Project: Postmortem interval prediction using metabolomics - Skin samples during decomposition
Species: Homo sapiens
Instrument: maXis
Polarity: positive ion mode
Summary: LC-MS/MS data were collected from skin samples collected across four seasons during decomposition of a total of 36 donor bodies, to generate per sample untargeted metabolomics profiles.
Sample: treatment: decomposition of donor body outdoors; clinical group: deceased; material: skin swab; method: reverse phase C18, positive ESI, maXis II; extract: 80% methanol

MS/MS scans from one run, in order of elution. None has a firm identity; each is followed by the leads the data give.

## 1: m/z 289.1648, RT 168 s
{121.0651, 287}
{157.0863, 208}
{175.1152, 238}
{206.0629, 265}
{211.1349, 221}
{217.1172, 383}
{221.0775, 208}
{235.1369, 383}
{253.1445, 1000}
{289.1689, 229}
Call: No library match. No formula scored well. Precursor loses 2 H2O to 253.1445.

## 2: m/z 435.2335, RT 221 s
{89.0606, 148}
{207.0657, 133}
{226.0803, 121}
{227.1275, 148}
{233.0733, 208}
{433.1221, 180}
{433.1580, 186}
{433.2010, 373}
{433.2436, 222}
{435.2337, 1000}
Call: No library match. No formula scored well. By mass alone: 89.0606 C4H9O2+. Commonly read as 89.0606 (polyethylene glycol unit), though other structures fit.

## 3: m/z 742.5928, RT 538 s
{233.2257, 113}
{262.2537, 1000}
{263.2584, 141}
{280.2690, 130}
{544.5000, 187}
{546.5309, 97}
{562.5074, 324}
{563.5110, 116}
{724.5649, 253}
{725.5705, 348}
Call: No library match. Formula candidates: C46H80NO6+ (score 0.30, explains 85%). Precursor loses NH3 to 725.5705.

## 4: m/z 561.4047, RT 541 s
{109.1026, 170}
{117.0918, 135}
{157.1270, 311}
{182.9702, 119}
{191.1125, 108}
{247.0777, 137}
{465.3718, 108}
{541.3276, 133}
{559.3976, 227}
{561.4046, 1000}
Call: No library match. No formula scored well. By mass alone: 109.1026 C8H13+.
